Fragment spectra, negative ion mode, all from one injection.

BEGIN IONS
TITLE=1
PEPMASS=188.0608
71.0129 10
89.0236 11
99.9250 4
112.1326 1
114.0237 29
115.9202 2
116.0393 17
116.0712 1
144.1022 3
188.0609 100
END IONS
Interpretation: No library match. Formula: undetermined. Eluted at 0.9 min. CE 57.

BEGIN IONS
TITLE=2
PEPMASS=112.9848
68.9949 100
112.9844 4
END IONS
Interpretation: [M-H]- of C2HF3O2, probably Trifluoroacetic acid, O=C(O)C(F)(F)F. Likely class: Carboxylic acids and derivatives. This scan alone may not settle the call. Estimated probability 0.77. Eluted at 0.9 min. CE 57.
Possible structures for C2HF3O2 [M-H]- (probability): Trifluoroacetic acid, O=C(O)C(F)(F)F 0.77; none of these 0.23

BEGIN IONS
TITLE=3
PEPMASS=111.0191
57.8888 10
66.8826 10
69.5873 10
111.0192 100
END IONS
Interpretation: Best ion formula, uncertain: C4H3N2O2-. This scan alone may not settle the call. Eluted at 0.9 min. CE 57.

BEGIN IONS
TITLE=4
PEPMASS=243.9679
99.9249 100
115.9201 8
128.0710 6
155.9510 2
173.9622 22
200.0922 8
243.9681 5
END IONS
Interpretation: Likely inorganic or metal-containing ion. Estimated probability 0.80. Eluted at 0.9 min. CE 57.

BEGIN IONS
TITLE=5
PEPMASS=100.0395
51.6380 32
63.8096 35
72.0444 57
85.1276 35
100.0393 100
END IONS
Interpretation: Best ion formula, uncertain: C4H6NO2-. May be an in-source fragment. Eluted at 0.9 min. CE 57.

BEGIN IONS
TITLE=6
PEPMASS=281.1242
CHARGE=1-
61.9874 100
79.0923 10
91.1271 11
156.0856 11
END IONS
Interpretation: Best ion formula, uncertain: C12H17N4O4-. Estimated probability 0.54. Eluted at 0.9 min. CE 57.

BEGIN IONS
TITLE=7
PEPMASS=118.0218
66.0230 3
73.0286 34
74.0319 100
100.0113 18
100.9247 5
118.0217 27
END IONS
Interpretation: Ion formula C4H5O4-; adduct and structure open. What was isolated is the M+1 isotope of that ion. Eluted at 0.9 min. CE 57.

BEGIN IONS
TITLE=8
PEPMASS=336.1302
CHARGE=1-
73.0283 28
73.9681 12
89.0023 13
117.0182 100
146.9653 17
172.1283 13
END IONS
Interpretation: Fragment formulas: 117.0182 C4H5O4-, 73.0283 C3H5O2-. Best ion formula, uncertain: C13H22NO9-. Estimated probability 0.51. Eluted at 1.0 min. CE 57.

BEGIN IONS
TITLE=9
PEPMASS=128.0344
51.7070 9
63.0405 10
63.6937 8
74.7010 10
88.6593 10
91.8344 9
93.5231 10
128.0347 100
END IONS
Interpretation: Best ion formula, uncertain: C5H6NO3-. This scan alone may not settle the call. Eluted at 1.0 min. CE 57.

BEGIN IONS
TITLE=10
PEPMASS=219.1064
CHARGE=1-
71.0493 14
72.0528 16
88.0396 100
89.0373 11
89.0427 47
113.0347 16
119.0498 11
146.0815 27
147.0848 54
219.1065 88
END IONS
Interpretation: C9H16NO5-; most likely C9H17NO5 as [M-H]-. No structure assigned. What was isolated is the M+1 isotope of that ion. Estimated probability 0.82. Eluted at 1.0 min. CE 57.

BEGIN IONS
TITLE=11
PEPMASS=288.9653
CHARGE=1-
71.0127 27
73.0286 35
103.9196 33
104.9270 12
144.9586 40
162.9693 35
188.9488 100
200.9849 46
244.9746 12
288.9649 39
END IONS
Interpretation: Likely inorganic or metal-containing ion. Estimated probability 0.80. Eluted at 1.0 min. CE 57.

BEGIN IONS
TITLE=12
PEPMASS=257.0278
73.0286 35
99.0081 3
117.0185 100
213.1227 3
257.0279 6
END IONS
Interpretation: Best ion formula, uncertain: C10H9O8-. This scan alone may not settle the call. Estimated probability 0.64. Eluted at 1.0 min. CE 57.

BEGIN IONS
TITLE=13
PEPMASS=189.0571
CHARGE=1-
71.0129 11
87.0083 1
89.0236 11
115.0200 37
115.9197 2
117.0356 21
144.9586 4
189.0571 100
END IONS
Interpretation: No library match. Formula: undetermined. Eluted at 1.0 min. CE 57.

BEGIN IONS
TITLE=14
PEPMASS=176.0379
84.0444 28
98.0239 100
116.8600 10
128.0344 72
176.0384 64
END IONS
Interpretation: Main product ions: 128.0344 C5H6NO3-, 98.0239 C4H4NO2-, 84.0444 C4H6NO-. [M-H]- of C6H11NO3S, probably N-formyl-l-methionine, CSCCC(NC=O)C(=O)O. Estimated probability 0.74. Eluted at 1.0 min. CE 57.
Possible structures for C6H11NO3S [M-H]- (probability): N-formyl-l-methionine, CSCCC(NC=O)C(=O)O 0.74; none of these 0.26

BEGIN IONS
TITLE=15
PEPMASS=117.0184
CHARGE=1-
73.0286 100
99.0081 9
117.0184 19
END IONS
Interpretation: Peaks explained: 99.0081 C4H3O3-, 73.0286 C3H5O2-. Best ion formula, uncertain: C4H5O4-. Estimated probability 0.57. Eluted at 1.0 min. CE 57.
Possible structures for C4H6O4 [M-H]- (probability): Succinic acid, O=C(O)CCC(=O)O 0.41; none of these 0.59

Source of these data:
MS platform: Thermo Q Exactive HF hybrid Orbitrap
Preparation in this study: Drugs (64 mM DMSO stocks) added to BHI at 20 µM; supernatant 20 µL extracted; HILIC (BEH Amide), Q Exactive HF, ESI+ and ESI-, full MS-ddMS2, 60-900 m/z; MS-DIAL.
Run type: pooled QC
Sample metadata: sample source: bacterial growth media; chromatography: HILIC; ACQUITY UPLC BEH Amide (150 x 2.1mm,1.7um); factor: Pool
Title: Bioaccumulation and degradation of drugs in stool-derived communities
